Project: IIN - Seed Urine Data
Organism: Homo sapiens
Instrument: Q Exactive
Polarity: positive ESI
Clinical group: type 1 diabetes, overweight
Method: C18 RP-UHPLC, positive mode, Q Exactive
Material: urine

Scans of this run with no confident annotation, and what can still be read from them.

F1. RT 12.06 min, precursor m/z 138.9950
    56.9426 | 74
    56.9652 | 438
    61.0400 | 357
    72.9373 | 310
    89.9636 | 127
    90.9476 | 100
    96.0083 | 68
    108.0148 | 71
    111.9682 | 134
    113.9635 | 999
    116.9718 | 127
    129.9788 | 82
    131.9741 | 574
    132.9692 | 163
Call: Reads as inorganic or metal-containing ion.

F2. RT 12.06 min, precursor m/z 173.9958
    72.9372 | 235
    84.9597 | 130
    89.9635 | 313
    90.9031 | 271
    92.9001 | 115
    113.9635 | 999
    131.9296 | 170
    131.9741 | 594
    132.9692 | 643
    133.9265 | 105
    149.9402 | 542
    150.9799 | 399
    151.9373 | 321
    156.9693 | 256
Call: Reads as inorganic or metal-containing ion.

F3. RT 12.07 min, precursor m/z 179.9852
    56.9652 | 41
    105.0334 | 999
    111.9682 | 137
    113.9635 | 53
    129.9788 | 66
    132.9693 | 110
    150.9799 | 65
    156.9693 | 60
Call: Reads as inorganic or metal-containing ion.

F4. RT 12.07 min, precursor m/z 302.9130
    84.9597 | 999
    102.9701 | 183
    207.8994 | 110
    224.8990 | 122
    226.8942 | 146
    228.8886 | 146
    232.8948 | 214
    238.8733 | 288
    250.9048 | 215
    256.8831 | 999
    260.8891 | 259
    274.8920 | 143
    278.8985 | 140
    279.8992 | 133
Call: Reads as inorganic or metal-containing ion.

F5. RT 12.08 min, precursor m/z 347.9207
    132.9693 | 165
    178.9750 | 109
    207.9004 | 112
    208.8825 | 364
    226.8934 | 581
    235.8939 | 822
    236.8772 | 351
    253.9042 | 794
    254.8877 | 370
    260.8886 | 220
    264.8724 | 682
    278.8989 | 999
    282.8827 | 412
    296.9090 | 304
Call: Reads as inorganic or metal-containing ion.

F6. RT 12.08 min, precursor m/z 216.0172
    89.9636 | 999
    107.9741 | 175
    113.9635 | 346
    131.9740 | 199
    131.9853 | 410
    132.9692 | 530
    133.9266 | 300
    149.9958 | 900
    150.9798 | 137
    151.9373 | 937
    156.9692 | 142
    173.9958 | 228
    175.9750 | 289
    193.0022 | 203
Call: Reads as inorganic or metal-containing ion.

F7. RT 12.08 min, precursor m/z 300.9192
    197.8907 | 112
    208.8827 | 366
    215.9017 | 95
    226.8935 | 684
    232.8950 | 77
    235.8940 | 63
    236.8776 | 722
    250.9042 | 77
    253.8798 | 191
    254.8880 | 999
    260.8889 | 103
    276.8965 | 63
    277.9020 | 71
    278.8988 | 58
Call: Reads as inorganic or metal-containing ion.

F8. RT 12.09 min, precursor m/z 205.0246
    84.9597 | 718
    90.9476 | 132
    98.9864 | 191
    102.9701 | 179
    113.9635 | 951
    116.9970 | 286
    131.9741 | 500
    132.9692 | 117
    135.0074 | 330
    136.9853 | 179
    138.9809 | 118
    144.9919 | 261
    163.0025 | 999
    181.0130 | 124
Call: Reads as inorganic or metal-containing ion.

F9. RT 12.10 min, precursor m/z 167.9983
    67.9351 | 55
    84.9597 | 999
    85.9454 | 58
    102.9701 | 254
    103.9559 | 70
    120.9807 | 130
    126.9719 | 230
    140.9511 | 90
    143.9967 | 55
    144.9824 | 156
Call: Reads as inorganic or metal-containing ion.

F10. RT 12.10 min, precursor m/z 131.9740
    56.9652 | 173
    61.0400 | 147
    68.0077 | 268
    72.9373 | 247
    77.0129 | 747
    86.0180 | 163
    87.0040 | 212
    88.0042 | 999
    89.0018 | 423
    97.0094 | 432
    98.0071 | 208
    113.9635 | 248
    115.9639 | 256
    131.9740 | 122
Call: Likely iron adduct ion: FeC2H6NO2+. This scan alone may not settle the call.

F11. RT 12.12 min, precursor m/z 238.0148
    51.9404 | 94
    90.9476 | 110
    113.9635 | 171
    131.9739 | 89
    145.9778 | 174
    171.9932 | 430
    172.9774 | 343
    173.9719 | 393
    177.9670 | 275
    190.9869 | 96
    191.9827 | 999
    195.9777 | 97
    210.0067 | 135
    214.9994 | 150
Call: Reads as inorganic or metal-containing ion.

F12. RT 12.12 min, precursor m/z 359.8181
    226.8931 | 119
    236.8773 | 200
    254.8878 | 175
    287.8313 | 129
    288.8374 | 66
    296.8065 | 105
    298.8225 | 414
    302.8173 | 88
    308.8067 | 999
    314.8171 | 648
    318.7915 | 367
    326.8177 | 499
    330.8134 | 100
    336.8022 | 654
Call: Reads as inorganic or metal-containing ion.

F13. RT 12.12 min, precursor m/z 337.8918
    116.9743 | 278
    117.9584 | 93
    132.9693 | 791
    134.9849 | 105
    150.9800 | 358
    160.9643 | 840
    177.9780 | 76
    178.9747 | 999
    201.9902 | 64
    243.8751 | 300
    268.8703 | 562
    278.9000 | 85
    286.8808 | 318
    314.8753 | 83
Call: Reads as inorganic or metal-containing ion.

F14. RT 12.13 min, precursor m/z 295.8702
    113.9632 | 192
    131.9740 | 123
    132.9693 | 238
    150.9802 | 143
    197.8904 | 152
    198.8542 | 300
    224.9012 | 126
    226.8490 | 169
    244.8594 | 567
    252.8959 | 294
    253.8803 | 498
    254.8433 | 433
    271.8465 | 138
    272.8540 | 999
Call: Reads as inorganic or metal-containing ion.

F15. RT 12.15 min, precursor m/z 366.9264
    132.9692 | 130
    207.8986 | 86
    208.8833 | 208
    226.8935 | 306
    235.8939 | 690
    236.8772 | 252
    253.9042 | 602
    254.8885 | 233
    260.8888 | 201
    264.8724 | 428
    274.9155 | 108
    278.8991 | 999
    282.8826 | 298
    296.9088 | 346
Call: Reads as inorganic or metal-containing ion.

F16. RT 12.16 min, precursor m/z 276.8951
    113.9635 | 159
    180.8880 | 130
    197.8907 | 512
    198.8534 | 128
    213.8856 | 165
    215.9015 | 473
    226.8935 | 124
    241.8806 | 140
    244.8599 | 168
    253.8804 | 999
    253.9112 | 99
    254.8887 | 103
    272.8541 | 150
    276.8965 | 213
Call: Reads as inorganic or metal-containing ion.

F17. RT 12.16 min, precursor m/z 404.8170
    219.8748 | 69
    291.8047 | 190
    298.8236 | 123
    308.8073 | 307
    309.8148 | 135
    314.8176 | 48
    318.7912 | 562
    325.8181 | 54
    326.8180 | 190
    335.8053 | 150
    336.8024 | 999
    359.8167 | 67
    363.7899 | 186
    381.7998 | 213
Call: Reads as inorganic or metal-containing ion.

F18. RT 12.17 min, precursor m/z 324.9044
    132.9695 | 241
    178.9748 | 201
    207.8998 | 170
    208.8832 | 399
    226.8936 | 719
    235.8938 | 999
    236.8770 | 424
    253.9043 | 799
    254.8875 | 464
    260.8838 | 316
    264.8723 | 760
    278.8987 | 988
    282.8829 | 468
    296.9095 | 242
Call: Reads as inorganic or metal-containing ion.

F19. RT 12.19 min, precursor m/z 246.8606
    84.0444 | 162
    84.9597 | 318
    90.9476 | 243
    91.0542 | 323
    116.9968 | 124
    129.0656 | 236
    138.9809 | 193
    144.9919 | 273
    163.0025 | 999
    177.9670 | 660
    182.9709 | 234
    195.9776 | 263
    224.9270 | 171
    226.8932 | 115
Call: Reads as inorganic or metal-containing ion.

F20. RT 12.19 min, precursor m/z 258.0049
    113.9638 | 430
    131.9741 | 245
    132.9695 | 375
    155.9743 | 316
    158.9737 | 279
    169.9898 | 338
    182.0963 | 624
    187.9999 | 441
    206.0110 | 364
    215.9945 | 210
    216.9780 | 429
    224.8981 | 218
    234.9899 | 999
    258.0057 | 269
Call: Likely iron adduct ion: FeC5H15N2O4Cl+.

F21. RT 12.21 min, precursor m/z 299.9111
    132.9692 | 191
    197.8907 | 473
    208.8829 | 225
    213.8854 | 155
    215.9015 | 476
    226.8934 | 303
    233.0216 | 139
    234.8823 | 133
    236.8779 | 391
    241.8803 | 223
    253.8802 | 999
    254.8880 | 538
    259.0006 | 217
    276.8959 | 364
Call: Reads as inorganic or metal-containing ion.

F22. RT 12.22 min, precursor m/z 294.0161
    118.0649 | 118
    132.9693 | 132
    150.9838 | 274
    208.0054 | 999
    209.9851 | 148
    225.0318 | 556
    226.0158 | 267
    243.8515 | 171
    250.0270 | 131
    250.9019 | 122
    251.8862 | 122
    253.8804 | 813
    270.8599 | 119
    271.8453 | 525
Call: Reads as inorganic or metal-containing ion.

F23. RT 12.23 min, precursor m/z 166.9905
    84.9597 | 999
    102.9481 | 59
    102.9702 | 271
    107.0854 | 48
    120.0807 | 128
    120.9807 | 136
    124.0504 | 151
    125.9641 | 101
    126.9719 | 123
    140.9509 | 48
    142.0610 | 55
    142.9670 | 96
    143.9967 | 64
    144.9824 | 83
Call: Reads as inorganic or metal-containing ion.

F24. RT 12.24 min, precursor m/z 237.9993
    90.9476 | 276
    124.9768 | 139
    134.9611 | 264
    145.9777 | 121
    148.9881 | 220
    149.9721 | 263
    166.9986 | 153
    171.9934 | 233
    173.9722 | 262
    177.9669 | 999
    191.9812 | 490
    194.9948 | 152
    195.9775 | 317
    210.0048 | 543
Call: Reads as inorganic or metal-containing ion.

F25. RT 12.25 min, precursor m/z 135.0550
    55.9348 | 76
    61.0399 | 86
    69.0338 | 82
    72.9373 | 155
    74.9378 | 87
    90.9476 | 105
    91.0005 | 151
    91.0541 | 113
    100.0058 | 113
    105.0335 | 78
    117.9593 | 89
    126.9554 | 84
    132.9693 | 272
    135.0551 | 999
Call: Ion formula probably C7H7N2O+. This spectrum alone may not be enough to confirm it.

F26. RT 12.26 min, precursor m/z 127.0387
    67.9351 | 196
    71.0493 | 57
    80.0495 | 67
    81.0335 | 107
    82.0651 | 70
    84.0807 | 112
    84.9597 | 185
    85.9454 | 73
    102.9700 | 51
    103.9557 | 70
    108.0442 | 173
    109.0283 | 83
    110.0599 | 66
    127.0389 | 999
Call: Precursor loses H2O to 109.0283, CH2O2 to 81.0335. Small ions: 109.0283 C6H5O2+, 81.0335 C5H5O+, 71.0493 C4H7O+.

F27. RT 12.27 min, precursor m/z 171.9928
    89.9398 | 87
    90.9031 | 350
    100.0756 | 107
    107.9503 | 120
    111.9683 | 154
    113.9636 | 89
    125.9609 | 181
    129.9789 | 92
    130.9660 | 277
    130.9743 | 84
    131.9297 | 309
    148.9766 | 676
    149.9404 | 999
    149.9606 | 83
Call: Reads as inorganic or metal-containing ion.

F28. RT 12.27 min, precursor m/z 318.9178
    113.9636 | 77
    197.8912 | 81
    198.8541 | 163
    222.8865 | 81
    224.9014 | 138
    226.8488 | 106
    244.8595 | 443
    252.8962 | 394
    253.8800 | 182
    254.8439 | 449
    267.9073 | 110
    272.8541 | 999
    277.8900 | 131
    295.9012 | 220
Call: Reads as inorganic or metal-containing ion.

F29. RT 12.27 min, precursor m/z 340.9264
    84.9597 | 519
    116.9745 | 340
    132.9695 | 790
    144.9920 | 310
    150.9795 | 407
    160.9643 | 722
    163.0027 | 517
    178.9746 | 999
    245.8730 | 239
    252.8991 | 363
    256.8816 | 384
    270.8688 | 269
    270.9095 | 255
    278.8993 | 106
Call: Reads as inorganic or metal-containing ion.
